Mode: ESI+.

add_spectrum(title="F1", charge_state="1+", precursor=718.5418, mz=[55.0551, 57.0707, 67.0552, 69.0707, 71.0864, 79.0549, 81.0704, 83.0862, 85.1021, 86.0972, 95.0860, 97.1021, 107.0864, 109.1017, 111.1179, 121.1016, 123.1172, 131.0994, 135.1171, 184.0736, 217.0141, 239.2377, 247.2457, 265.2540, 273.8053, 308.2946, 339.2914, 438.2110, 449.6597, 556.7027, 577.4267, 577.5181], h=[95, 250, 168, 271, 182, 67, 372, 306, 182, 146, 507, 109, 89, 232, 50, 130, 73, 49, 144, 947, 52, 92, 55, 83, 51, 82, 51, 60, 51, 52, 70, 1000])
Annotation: The ion is C39H77NO8P+. Class: Glycerophospholipids. Eluted at 416 s.
Peak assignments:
- 577.4267: C31H62O7P+
- 339.2914: C21H39O3+
- 308.2946: C20H38NO+
- 265.2540: C18H33O+
- 239.2377: C16H31O+
- 184.0736: C5H15NO4P+
- 135.1171: C10H15+
- 123.1172: C9H15+
- 121.1016: C9H13+
- 111.1179: C8H15+
- 109.1017: C8H13+
- 107.0864: C8H11+
- 97.1021: C7H13+
- 95.0860: C7H11+
- 86.0972: C5H12N+
- 85.1021: C6H13+
- 83.0862: C6H11+
- 81.0704: C6H9+
- 79.0549: C6H7+
- 71.0864: C5H11+
- 69.0707: C5H9+
- 67.0552: C5H7+
- 57.0707: C4H9+
- 55.0551: C4H7+

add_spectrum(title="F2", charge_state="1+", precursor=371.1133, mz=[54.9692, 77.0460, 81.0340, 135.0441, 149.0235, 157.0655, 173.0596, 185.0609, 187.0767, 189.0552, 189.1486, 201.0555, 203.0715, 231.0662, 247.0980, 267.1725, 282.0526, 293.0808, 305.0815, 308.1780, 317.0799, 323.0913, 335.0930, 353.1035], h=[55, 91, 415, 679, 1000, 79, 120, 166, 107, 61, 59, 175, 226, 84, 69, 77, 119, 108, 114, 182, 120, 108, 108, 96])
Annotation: [M+H]+ of C20H18O7; a weak lead is OC1OCC2C(c3ccc4c(c3)OCO4)OC(c3ccc4c(c3)OCO4)C12 or something close to it. Class: Furanoid lignans. Eluted at 193 s.
Structure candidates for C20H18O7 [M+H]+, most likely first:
- Sesaminone, O=C(c1ccc2c(c1)OCO2)C1COC(c2ccc3c(c2)OCO3)C1CO, p=0.15
- 4-Hydroxysesamin, OC1OC(c2ccc3c(c2)OCO3)C2COC(c3ccc4c(c3)OCO4)C12, p=0.09
- paulownin, OC12COC(c3ccc4c(c3)OCO4)C1COC2c1ccc2c(c1)OCO2, p=0.07
- OC1OCC2C(c3ccc4c(c3)OCO4)OC(c3ccc4c(c3)OCO4)C12, p=0.03
- OC1(c2ccc3c(c2)OCO3)OCC2C(c3ccc4c(c3)OCO4)OCC21 (in silico), p=0.03
- not listed, p=0.63
Peak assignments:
- 353.1035: C20H17O6+ (H2O lost)
- 335.0930: C20H15O5+ (2 H2O lost)
- 323.0913: C19H15O5+ (CH4O2 lost)
- 305.0815: C19H13O4+ (CH6O3 lost)
- 293.0808: C18H13O4+ (C2H6O3 lost)
- 282.0526: C16H10O5+•
- 247.0980: C14H15O4+
- 231.0662: C13H11O4+
- 203.0715: C12H11O3+
- 201.0555: C12H9O3+
- 189.0552: C11H9O3+
- 187.0767: C12H11O2+
- 185.0609: C12H9O2+
- 173.0596: C11H9O2+
- 157.0655: C11H9O+
- 149.0235: C8H5O3+
- 135.0441: C8H7O2+
- 81.0340: C5H5O+

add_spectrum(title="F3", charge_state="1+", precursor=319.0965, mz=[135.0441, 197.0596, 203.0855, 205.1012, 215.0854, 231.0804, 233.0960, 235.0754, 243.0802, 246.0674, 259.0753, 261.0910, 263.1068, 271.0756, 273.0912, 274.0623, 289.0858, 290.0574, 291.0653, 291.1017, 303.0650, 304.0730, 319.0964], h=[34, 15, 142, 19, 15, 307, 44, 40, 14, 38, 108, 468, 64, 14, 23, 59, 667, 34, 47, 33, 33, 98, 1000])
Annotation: The ion is C20H15O4+. A better scan would help confirm this. Eluted at 286 s.
Peak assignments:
- 319.0964: precursor
- 304.0730: C19H12O4+•
- 303.0650: C19H11O4+ (CH4 lost)
- 291.1017: C19H15O3+ (CO lost)
- 291.0653: C18H11O4+ (C2H4 lost)
- 289.0858: C19H13O3+ (CH2O lost)
- 263.1068: C18H15O2+ (C2O2 lost)
- 261.0910: C18H13O2+ (C2H2O2 lost)
- 259.0753: C18H11O2+ (C2H4O2 lost)
- 235.0754: C16H11O2+ (C4H4O2 lost)
- 233.0960: C17H13O+ (C3H2O3 lost)
- 231.0804: C17H11O+ (C3H4O3 lost)
- 203.0855: C16H11+
- 135.0441: C8H7O2+

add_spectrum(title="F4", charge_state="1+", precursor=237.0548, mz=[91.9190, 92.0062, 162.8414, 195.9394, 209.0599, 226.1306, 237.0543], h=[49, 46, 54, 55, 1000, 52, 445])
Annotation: Ion formula probably C15H9O3+. Eluted at 287 s.
Peak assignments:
- 237.0543: precursor
- 209.0599: C14H9O2+ (CO lost)

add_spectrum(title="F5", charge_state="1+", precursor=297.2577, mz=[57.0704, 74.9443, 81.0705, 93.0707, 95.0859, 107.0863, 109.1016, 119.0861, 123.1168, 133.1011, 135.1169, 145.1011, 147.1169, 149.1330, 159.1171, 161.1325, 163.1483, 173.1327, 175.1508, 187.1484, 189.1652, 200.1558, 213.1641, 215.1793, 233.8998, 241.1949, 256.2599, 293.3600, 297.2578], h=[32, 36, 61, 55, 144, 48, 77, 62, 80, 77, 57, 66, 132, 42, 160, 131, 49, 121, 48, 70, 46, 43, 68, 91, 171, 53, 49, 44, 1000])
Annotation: The ion is C22H33+. Eluted at 414 s.
Peak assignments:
- 297.2578: precursor
- 241.1949: C18H25+ (C4H8 lost)
- 215.1793: C16H23+ (C6H10 lost)
- 213.1641: C16H21+ (C6H12 lost)
- 200.1558: C15H20+•
- 189.1652: C14H21+
- 187.1484: C14H19+
- 173.1327: C13H17+
- 163.1483: C12H19+
- 161.1325: C12H17+
- 159.1171: C12H15+
- 149.1330: C11H17+
- 147.1169: C11H15+
- 145.1011: C11H13+
- 135.1169: C10H15+
- 133.1011: C10H13+
- 123.1168: C9H15+
- 119.0861: C9H11+
- 109.1016: C8H13+
- 107.0863: C8H11+
- 95.0859: C7H11+
- 93.0707: C7H9+
- 81.0705: C6H9+
- 57.0704: C4H9+

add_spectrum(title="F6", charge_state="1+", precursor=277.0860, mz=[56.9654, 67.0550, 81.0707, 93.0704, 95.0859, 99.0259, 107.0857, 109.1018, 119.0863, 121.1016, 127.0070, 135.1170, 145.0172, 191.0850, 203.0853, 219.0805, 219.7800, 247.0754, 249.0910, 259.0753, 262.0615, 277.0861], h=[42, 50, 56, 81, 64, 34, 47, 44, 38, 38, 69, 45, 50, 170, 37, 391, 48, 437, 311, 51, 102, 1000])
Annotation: Ion formula probably C18H13O3+. Eluted at 287 s.
Peak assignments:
- 277.0861: precursor
- 259.0753: C18H11O2+ (H2O lost)
- 249.0910: C17H13O2+ (CO lost)
- 247.0754: C17H11O2+ (CH2O lost)
- 219.0805: C16H11O+ (C2H2O2 lost)
- 203.0853: C16H11+ (C2H2O3 lost)

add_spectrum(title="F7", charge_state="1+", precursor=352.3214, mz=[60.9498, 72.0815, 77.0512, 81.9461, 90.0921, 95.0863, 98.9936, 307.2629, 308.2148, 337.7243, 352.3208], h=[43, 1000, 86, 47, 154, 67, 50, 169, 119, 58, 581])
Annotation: [M+H]+ of C22H41NO2; a weak lead is 2-(dimethylamino)ethyl (9Z,12Z)-octadeca-9,12-dienoate, CCCCCC=CCC=CCCCCCCCC(=O)OCCN(C)C or something close to it. Class: Fatty Acyls. Eluted at 330 s.
Structure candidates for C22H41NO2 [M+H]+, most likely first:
- 2-(dimethylamino)ethyl (9Z,12Z)-octadeca-9,12-dienoate, CCCCCC=CCC=CCCCCCCCC(=O)OCCN(C)C, p=0.53
- CCCCCC=CCC=CCCCCCCCC(=O)OC(C)N(C)C (in silico), p=0.03
- not listed, p=0.44
Peak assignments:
- 352.3208: precursor
- 307.2629: C20H35O2+ (C2H7N lost)
- 95.0863: C7H11+
- 90.0921: C4H12NO+
- 72.0815: C4H10N+

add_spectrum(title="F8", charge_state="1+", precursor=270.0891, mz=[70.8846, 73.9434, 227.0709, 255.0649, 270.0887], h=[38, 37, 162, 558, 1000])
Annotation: Ion formula probably C14H17KNO2+. Another ion of the same compound would help confirm this. Eluted at 209 s.

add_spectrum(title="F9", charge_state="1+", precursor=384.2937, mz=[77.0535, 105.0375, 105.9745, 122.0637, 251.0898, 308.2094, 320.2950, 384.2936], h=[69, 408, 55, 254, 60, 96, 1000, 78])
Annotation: Ion formula probably C22H42NO2S+. Eluted at 339 s.
Peak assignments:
- 384.2936: precursor
- 320.2950: C21H38NO+ (CH4OS lost)
- 122.0637: C4H12NOS+
- 105.0375: C4H9OS+

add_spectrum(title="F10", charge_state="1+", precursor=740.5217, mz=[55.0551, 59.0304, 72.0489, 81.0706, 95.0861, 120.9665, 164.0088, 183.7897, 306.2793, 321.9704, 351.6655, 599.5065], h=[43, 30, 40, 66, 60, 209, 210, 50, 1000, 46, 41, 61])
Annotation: Likely the lipid PE 34:1 (C39H76NO8P, [M+Na]+). Another ion of the same compound would help confirm this. Eluted at 427 s.
Peak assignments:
- 164.0088: C2H8NNaO4P+
- 95.0861: C7H11+
- 81.0706: C6H9+
- 55.0551: C4H7+

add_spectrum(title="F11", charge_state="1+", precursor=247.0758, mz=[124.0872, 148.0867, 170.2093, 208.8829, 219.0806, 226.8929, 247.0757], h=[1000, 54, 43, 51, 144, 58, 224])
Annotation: Neutral losses: CO to 219.0806. Eluted at 288 s.

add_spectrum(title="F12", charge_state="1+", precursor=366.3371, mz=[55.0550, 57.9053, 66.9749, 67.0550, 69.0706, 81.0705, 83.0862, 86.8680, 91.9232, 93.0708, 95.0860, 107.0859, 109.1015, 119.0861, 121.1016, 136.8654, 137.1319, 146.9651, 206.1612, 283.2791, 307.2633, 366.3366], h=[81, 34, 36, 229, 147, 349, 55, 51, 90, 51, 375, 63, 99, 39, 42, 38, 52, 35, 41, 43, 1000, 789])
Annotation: Tentatively the lipid FA 18:2 ester of choline (C23H44NO2, [M]+). Eluted at 333 s.
Peak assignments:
- 366.3366: precursor
- 307.2633: C20H35O2+ (C3H9N lost)
- 121.1016: C9H13+
- 109.1015: C8H13+
- 107.0859: C8H11+
- 95.0860: C7H11+
- 93.0708: C7H9+
- 83.0862: C6H11+
- 81.0705: C6H9+
- 69.0706: C5H9+
- 67.0550: C5H7+
- 55.0550: C4H7+

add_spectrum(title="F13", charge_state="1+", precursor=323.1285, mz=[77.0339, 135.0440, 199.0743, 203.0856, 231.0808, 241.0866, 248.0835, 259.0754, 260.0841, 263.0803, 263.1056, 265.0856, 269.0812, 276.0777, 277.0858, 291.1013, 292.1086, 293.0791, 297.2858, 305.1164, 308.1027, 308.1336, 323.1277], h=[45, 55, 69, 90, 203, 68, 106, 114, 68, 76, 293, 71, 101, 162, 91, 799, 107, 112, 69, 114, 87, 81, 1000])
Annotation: The ion is C20H19O4+. Another ion of the same compound would help confirm this. Eluted at 208 s.

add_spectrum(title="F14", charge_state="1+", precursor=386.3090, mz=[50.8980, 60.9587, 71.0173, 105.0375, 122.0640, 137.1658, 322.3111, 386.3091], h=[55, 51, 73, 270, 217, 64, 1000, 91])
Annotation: Ion C22H44NO2S+, likely [M+H]+ of C22H43NO2S; structure open. Eluted at 361 s.
Structure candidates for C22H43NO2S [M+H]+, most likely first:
- CCCCCCCCC=CCCCCCCCC(=O)NCCCS(C)=O (in silico), p=0.19
- not listed, p=0.81
Peak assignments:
- 386.3091: precursor
- 322.3111: C21H40NO+ (CH4OS lost)
- 122.0640: C4H12NOS+
- 105.0375: C4H9OS+

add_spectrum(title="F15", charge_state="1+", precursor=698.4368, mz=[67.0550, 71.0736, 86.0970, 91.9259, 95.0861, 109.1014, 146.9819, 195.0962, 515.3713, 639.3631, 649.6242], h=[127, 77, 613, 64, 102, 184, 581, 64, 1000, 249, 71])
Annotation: Ion formula probably C35H66NNaO9P+. Eluted at 364 s.
Peak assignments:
- 639.3631: C32H57NaO9P+ (C3H9N lost)
- 146.9819: C2H5NaO4P+
- 109.1014: C8H13+
- 95.0861: C7H11+
- 86.0970: C5H12N+
- 67.0550: C5H7+

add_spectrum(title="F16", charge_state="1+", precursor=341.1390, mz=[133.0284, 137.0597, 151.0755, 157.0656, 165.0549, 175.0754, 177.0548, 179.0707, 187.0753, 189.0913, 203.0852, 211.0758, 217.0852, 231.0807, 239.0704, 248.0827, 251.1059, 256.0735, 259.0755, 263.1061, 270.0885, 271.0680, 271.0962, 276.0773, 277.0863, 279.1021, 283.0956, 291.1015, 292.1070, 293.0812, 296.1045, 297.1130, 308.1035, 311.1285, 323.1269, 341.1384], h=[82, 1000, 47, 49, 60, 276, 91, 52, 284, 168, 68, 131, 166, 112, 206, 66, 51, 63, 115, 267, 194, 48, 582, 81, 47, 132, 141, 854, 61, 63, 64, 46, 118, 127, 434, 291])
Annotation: Tentatively pinoresinol, COc1cc(C2OCC3C(c4ccc(O)c(OC)c4)OCC23)ccc1O (C20H22O6, [M+H-H2O]+). Eluted at 208 s.
Structure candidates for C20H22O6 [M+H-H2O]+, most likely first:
- pinoresinol, COc1cc(C2OCC3C(c4ccc(O)c(OC)c4)OCC23)ccc1O, p=0.70
- COc1cc(C2c3cc(O)c(OC)cc3CC3C(O)OCC23)ccc1O, p=0.08
- COc1cc(C2c3cc(O)c(OC)cc3C(O)C3COCC23)ccc1O, p=0.07
- not listed, p=0.15
Peak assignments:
- 341.1384: precursor
- 311.1285: C19H19O4+ (CH2O lost)
- 297.1130: C18H17O4+ (C2H4O lost)
- 293.0812: C18H13O4+ (C2H8O lost)
- 291.1015: C19H15O3+ (CH6O2 lost)
- 279.1021: C18H15O3+ (C2H6O2 lost)
- 277.0863: C18H13O3+ (C2H8O2 lost)
- 270.0885: C16H14O4+•
- 259.0755: C18H11O2+ (C2H10O3 lost)
- 239.0704: C15H11O3+
- 231.0807: C17H11O+
- 211.0758: C14H11O2+
- 189.0913: C12H13O2+
- 187.0753: C12H11O2+
- 179.0707: C10H11O3+
- 177.0548: C10H9O3+
- 175.0754: C11H11O2+
- 165.0549: C9H9O3+
- 157.0656: C11H9O+
- 151.0755: C9H11O2+
- 137.0597: C8H9O2+
- 133.0284: C8H5O2+

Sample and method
Organism listed for the study: Homo sapiens
Mass spectrometer: Q Exactive
This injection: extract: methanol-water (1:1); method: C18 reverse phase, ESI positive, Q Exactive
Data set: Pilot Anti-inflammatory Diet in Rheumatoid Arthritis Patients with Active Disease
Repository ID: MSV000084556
